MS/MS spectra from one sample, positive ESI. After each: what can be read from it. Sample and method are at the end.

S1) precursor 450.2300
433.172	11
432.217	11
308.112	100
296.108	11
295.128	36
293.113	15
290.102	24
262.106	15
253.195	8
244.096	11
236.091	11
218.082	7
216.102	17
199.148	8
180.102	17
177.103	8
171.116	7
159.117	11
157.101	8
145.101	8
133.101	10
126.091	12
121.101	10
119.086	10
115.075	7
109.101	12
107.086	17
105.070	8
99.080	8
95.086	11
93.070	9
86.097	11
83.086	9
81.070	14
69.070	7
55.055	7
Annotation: Small ions: 171.116 C13H15+, 159.117 C12H15+, 157.101 C12H13+, 145.101 C11H13+, 133.101 C10H13+, 119.086 C9H11+, 109.101 C8H13+, 107.086 C8H11+, 105.070 C8H9+, 95.086 C7H11+, 93.070 C7H9+, 86.097 C5H12N+, 83.086 C6H11+, 81.070 C6H9+, 69.070 C5H9+, 55.055 C4H7+. No confident formula. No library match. Retention 179 s.

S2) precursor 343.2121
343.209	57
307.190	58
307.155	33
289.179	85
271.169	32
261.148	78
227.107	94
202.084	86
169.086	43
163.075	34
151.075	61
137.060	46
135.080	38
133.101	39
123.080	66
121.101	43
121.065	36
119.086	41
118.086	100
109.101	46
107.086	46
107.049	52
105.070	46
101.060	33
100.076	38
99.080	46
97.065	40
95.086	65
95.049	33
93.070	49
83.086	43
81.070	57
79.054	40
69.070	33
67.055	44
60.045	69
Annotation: Likely formula C18H30O6 ([M+H]+, ion C18H31O6+). A better scan would help confirm this. Retention 177 s.
Fragment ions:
  343.209 = C18H31O6+ (precursor)
  307.190 = C18H27O4+
  289.179 = C18H25O3+
  271.169 = C18H23O2+
  261.148 = C16H21O3+
  227.107 = C15H15O2+
  169.086 = C9H13O3+
  163.075 = C10H11O2+
  151.075 = C9H11O2+
  137.060 = C8H9O2+
  135.080 = C9H11O+
  133.101 = C10H13+
  123.080 = C8H11O+
  121.065 = C8H9O+
  119.086 = C9H11+
  109.101 = C8H13+
  107.086 = C8H11+
  107.049 = C7H7O+
  105.070 = C8H9+
  101.060 = C5H9O2+
  99.080 = C6H11O+
  97.065 = C6H9O+
  95.086 = C7H11+
  95.049 = C6H7O+
  93.070 = C7H9+
  83.086 = C6H11+
  81.070 = C6H9+
  79.054 = C6H7+
  69.070 = C5H9+
  67.055 = C5H7+

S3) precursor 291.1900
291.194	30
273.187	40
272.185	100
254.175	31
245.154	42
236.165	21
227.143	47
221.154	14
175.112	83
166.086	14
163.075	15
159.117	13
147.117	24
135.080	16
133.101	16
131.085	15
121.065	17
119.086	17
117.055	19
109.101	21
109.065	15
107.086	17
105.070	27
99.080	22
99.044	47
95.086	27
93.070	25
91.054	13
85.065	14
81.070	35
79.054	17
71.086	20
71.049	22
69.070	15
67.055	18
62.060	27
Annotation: Small ions: 159.117 C12H15+, 147.117 C11H15+, 133.101 C10H13+, 131.085 C10H11+, 119.086 C9H11+, 117.055 C5H9O3+, 109.101 C8H13+, 107.086 C8H11+, 105.070 C8H9+, 95.086 C7H11+, 93.070 C7H9+, 91.054 C7H7+, 81.070 C6H9+, 79.054 C6H7+, 71.086 C5H11+, 69.070 C5H9+, 67.055 C5H7+, 62.060 C2H8NO+. No confident formula. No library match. Retention 176 s.

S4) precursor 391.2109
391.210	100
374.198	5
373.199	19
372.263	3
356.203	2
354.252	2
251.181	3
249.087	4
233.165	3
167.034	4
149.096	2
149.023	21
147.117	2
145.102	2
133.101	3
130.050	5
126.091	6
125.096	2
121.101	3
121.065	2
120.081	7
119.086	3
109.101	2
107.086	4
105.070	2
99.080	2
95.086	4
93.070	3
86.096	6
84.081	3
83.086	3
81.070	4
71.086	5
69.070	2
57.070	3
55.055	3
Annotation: Losses from the precursor: H2O to 373.199. Small ions: 147.117 C11H15+, 145.102 C11H13+, 133.101 C10H13+, 130.050 C5H8NO3+, 120.081 C8H10N+, 119.086 C9H11+, 109.101 C8H13+, 107.086 C8H11+, 105.070 C8H9+, 95.086 C7H11+, 93.070 C7H9+, 86.096 C5H12N+, 84.081 C5H10N+, 83.086 C6H11+, 81.070 C6H9+, 71.086 C5H11+, 69.070 C5H9+, 57.070 C4H9+, 55.055 C4H7+. Commonly read as 120.081 (phenylalanine immonium), 86.096 (leucine or isoleucine immonium), though other structures fit. No confident formula. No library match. Retention 176 s.

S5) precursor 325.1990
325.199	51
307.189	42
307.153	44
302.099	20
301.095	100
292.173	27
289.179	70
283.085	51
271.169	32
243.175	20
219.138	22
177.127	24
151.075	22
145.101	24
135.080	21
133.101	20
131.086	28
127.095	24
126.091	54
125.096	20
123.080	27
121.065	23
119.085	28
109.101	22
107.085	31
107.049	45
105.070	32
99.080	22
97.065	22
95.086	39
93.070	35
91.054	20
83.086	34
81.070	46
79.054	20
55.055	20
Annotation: Tentative composition C18H29O5+. Retention 179 s.
Fragment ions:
  325.199 = C18H29O5+ (precursor)
  307.189 = C18H27O4+
  289.179 = C18H25O3+
  271.169 = C18H23O2+
  243.175 = C17H23O+
  219.138 = C14H19O2+
  177.127 = C12H17O+
  151.075 = C9H11O2+
  145.101 = C11H13+
  135.080 = C9H11O+
  133.101 = C10H13+
  131.086 = C10H11+
  125.096 = C8H13O+
  123.080 = C8H11O+
  121.065 = C8H9O+
  119.085 = C9H11+
  109.101 = C8H13+
  107.085 = C8H11+
  107.049 = C7H7O+
  105.070 = C8H9+
  99.080 = C6H11O+
  97.065 = C6H9O+
  95.086 = C7H11+
  93.070 = C7H9+
  91.054 = C7H7+
  83.086 = C6H11+
  81.070 = C6H9+
  79.054 = C6H7+
  55.055 = C4H7+

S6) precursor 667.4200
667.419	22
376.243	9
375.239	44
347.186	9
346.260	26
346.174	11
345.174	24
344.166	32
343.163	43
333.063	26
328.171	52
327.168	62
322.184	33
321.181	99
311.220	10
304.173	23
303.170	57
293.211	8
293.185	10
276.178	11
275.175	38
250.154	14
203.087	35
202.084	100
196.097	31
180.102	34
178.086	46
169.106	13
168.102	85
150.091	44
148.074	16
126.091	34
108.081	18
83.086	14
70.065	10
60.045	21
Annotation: Small ions: 108.081 C7H10N+, 83.086 C6H11+, 70.065 C4H8N+, 60.045 C2H6NO+. No confident formula. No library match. Retention 185 s.

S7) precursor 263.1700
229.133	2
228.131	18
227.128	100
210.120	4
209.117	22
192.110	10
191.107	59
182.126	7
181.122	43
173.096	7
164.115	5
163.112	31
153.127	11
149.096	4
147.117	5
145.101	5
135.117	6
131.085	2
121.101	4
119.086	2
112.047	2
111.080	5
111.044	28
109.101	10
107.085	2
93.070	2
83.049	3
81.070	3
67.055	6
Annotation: No confident formula. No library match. Retention 179 s.

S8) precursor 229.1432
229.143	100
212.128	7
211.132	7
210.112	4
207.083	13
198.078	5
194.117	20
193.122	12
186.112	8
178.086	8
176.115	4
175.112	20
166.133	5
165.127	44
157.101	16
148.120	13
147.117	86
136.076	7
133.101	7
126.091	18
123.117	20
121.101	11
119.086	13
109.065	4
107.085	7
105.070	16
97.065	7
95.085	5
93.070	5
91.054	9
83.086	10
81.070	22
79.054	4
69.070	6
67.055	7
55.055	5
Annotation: A weak lead: FA 12:2;O2, C12H20O4, [M+H]+. Retention 171 s.
Fragment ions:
  229.143 = C12H21O4+ (precursor)
  211.132 = C12H19O3+
  193.122 = C12H17O2+
  175.112 = C12H15O+
  165.127 = C11H17O+
  157.101 = C12H13+
  147.117 = C11H15+
  133.101 = C10H13+
  123.117 = C9H15+
  119.086 = C9H11+
  109.065 = C7H9O+
  107.085 = C8H11+
  105.070 = C8H9+
  97.065 = C6H9O+
  95.085 = C7H11+
  93.070 = C7H9+
  91.054 = C7H7+
  83.086 = C6H11+
  81.070 = C6H9+
  79.054 = C6H7+
  69.070 = C5H9+
  67.055 = C5H7+
  55.055 = C4H7+

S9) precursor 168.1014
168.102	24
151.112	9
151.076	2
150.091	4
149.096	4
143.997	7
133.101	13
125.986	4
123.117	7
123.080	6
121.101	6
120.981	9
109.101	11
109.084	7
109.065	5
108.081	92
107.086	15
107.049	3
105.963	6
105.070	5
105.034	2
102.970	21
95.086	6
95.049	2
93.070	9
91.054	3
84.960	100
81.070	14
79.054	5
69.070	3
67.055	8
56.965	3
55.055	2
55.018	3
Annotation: Tentative composition C9H14NO2+. Retention 174 s.

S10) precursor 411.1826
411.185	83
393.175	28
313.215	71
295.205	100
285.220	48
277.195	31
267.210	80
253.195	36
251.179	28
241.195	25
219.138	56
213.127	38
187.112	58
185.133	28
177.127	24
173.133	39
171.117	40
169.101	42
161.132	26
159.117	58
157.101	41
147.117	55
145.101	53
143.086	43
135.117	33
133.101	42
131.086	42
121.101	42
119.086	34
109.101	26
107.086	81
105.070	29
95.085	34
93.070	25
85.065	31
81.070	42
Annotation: Small ions: 173.133 C13H17+, 171.117 C13H15+, 169.101 C13H13+, 161.132 C12H17+, 159.117 C12H15+, 157.101 C12H13+, 147.117 C11H15+, 145.101 C11H13+, 143.086 C11H11+, 135.117 C10H15+, 133.101 C10H13+, 131.086 C10H11+, 119.086 C9H11+, 109.101 C8H13+, 107.086 C8H11+, 105.070 C8H9+, 95.085 C7H11+, 93.070 C7H9+, 81.070 C6H9+. Formula candidates: C21H31O6S+ 0.26. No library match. Retention 174 s.

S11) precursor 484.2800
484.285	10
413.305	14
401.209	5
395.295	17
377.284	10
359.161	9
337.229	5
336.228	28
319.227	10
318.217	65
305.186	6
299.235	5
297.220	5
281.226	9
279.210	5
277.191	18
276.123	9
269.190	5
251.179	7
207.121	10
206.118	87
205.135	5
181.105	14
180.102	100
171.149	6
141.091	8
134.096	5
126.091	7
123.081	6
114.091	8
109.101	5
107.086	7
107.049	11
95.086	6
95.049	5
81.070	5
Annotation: Tentatively CC(=O)NCCCCN(CCCNC(=O)CCc1ccc(O)cc1)C(=O)CCc1ccc(O)cc1 (C27H37N3O5, [M+H]+). A better scan would help confirm this. Retention 170 s.
Fragment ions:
  484.285 = C27H38N3O5+ (precursor)
  395.295 = C25H37N3O+•
  359.161 = C19H23N2O5+
  336.228 = C18H30N3O3+
  319.227 = C20H31O3+
  318.217 = C18H28N3O2+
  305.186 = C17H25N2O3+
  297.220 = C21H29O+
  281.226 = C21H29+
  279.210 = C21H27+
  277.191 = C16H25N2O2+
  276.123 = C15H18NO4+
  269.190 = C19H25O+
  251.179 = C19H23+
  206.118 = C12H16NO2+
  205.135 = C12H17N2O+
  180.102 = C10H14NO2+
  171.149 = C9H19N2O+
  141.091 = C8H13O2+
  134.096 = C9H12N+
  126.091 = C7H12NO+
  123.081 = C8H11O+
  114.091 = C6H12NO+
  109.101 = C8H13+
  107.086 = C8H11+
  107.049 = C7H7O+
  95.086 = C7H11+
  95.049 = C6H7O+
  81.070 = C6H9+
Possible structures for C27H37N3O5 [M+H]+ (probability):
  57% CC(=O)NCCCCN(CCCNC(=O)CCc1ccc(O)cc1)C(=O)CCc1ccc(O)cc1
  43% other

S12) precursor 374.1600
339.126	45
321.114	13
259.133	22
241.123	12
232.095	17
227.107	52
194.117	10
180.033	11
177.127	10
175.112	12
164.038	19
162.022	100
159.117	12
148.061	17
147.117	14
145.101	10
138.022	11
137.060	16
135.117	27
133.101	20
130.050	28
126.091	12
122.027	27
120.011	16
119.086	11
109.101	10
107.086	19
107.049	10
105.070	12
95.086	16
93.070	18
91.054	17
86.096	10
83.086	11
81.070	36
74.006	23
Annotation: Tentative composition C20H24NO6+. A better scan would help confirm this. Retention 176 s.
Fragment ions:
  321.114 = C20H17O4+
  259.133 = C16H19O3+
  241.123 = C16H17O2+
  227.107 = C15H15O2+
  194.117 = C11H16NO2+
  177.127 = C12H17O+
  175.112 = C12H15O+
  159.117 = C12H15+
  148.061 = C5H10NO4+
  147.117 = C11H15+
  145.101 = C11H13+
  137.060 = C8H9O2+
  135.117 = C10H15+
  133.101 = C10H13+
  130.050 = C5H8NO3+
  126.091 = C7H12NO+
  119.086 = C9H11+
  109.101 = C8H13+
  107.086 = C8H11+
  107.049 = C7H7O+
  105.070 = C8H9+
  95.086 = C7H11+
  93.070 = C7H9+
  91.054 = C7H7+
  86.096 = C5H12N+
  83.086 = C6H11+
  81.070 = C6H9+

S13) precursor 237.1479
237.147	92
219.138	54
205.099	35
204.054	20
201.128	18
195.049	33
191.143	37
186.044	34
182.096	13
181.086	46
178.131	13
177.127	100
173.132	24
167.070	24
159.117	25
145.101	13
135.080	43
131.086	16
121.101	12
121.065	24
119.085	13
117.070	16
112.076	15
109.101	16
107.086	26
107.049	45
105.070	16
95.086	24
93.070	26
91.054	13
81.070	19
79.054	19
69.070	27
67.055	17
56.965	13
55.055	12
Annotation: Losses from the precursor: H2O to 219.138, CH2O2 to 191.143, C4H8 to 181.086, C2H4O2 to 177.127. Small ions: 173.132 C13H17+, 159.117 C12H15+, 145.101 C11H13+, 131.086 C10H11+, 119.085 C9H11+, 117.070 C9H9+, 109.101 C8H13+, 107.086 C8H11+, 105.070 C8H9+, 95.086 C7H11+, 93.070 C7H9+, 91.054 C7H7+, 81.070 C6H9+, 79.054 C6H7+, 69.070 C5H9+, 67.055 C5H7+, 55.055 C4H7+. No confident formula. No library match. Retention 181 s.

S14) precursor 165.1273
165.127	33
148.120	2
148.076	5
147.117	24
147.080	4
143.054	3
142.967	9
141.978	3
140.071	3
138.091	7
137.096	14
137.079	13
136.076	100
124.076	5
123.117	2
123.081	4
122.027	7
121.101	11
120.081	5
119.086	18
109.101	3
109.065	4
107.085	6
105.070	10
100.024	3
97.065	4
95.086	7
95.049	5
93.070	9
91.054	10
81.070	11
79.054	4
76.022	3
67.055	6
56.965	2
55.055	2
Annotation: Ion formula C11H17O+; adduct and structure open. Possibly formed in the source. Retention 171 s.

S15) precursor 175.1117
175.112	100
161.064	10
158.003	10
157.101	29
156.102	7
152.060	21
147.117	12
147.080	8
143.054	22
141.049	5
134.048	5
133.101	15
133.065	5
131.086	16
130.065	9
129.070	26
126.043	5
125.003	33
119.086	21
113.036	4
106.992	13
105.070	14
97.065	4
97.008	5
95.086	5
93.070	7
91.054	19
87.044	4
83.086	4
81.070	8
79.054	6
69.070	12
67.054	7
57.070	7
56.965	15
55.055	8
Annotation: Tentative composition C12H15O+. Possibly formed in the source. Retention 171 s.
Fragment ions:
  175.112 = C12H15O+ (precursor)
  157.101 = C12H13+
  147.117 = C11H15+
  147.080 = C10H11O+
  133.101 = C10H13+
  133.065 = C9H9O+
  131.086 = C10H11+
  129.070 = C10H9+
  119.086 = C9H11+
  105.070 = C8H9+
  97.065 = C6H9O+
  95.086 = C7H11+
  93.070 = C7H9+
  91.054 = C7H7+
  83.086 = C6H11+
  81.070 = C6H9+
  79.054 = C6H7+
  69.070 = C5H9+
  67.054 = C5H7+
  57.070 = C4H9+
  55.055 = C4H7+

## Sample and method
Source: Rattus norvegicus
Mass spectrometer: Q Exactive
Preparation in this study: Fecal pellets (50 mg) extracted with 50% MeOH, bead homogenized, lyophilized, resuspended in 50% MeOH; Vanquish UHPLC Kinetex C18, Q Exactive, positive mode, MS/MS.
Material: feces
Data set: ONR RatStudy
Repository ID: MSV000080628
